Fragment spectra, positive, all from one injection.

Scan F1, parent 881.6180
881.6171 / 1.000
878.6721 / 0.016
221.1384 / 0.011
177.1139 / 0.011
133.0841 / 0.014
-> The ion is C44H90NaO15+. Another ion of the same compound would help confirm this. RT = 10.1 min.
Fragment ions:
- 221.1384 C10H21O5+
- 881.6171 C44H90NaO15+ precursor

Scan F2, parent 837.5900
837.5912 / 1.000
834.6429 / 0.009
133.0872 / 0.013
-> Likely formula C42H86O14 ([M+Na]+, ion C42H86NaO14+). Another ion of the same compound would help confirm this. RT = 10.1 min

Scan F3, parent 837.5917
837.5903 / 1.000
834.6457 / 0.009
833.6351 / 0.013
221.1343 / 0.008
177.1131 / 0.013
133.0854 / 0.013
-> Likely formula C42H86O14 ([M+Na]+, ion C42H86NaO14+). Another ion of the same compound would help confirm this. RT = 10.1 min.
Fragment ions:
- 221.1343 C17H17+
- 837.5903 C42H86NaO14+ precursor

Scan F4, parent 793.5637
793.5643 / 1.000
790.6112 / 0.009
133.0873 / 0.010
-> [M+Na]+ of C40H82O13; a weak lead is CCCCCCCCCCCCCCCCOCCOCCOCCOCCOCCOCCOCCOCCOCCOCCOCCOCCO or something close to it. Another ion of the same compound would help confirm this. RT = 10.2 min

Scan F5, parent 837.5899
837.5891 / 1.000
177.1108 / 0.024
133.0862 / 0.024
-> Likely formula C42H86O14 ([M+Na]+, ion C42H86NaO14+). Another ion of the same compound would help confirm this. RT = 10.2 min

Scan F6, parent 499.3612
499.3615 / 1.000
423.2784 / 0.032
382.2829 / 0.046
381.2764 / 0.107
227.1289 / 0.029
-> Likely formula C26H52O7 ([M+Na]+, ion C26H52NaO7+). A better scan would help confirm this. RT = 10.3 min.
Ranked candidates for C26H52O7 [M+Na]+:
- 33% CCCCCCCCCCCCCCCC(=O)OCCOCCOCCOCCOCCO
- 5% CCCCCCCCOCCOCCOCCOCCOCCOC(=O)CCCCCCC
- 62% other
Fragment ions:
- 227.1289 C12H19O4+
- 499.3615 C26H52NaO7+ precursor

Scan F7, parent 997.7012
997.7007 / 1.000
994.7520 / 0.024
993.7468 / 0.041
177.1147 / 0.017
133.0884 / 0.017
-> Tentative composition C50H102NaO17+. Another ion of the same compound would help confirm this. RT = 10.9 min

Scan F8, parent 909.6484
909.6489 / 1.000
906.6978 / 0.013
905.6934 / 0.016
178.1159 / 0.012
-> Tentative composition C46H94NaO15+. Another ion of the same compound would help confirm this. RT = 11.0 min

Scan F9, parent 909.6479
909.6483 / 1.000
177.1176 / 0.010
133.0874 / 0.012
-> Likely formula C46H94O15 ([M+Na]+, ion C46H94NaO15+). Another ion of the same compound would help confirm this. RT = 11.0 min

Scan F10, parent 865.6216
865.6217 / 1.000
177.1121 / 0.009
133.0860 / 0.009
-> Tentative composition C44H90NaO14+. Another ion of the same compound would help confirm this. RT = 11.0 min

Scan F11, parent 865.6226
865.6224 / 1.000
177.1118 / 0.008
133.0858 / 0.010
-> Tentative composition C44H90NaO14+. Another ion of the same compound would help confirm this. RT = 11.0 min

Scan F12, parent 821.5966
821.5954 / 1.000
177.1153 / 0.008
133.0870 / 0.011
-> Tentative composition C42H86NaO13+. RT = 11.0 min.
Ranked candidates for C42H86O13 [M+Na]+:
- 23% CCCCCCCCCCCCCCCCCCOCCOCCOCCOCCOCCOCCOCCOCCOCCOCCOCCOCCO
- 14% CCCCCCCCCCCCOCC(C)OCC(C)OCC(C)OCC(C)OCC(C)OCC(C)OCCOCCOCCOCCOCCOCCO
- 63% other

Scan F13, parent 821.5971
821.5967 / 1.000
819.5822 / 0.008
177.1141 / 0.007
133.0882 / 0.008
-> Tentative composition C42H86NaO13+. A better scan would help confirm this. RT = 11.1 min

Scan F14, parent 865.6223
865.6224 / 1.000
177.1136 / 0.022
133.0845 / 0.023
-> Tentative composition C44H90NaO14+. Another ion of the same compound would help confirm this. RT = 11.1 min

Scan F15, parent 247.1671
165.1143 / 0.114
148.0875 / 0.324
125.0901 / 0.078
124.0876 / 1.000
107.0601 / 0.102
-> Tentative composition C12H19N6+. RT = 14.2 min.
Fragment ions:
- 107.0601 C6H7N2+
- 124.0876 C6H10N3+
- 148.0875 C8H10N3+ (C4H9N3 lost)
- 165.1143 C8H13N4+ (C4H6N2 lost)

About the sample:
Species named by the depositors: Homo sapiens
Mass spectrometer: maXis
This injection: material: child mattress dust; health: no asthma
Data set: Mattress Dust
Tags: asthma
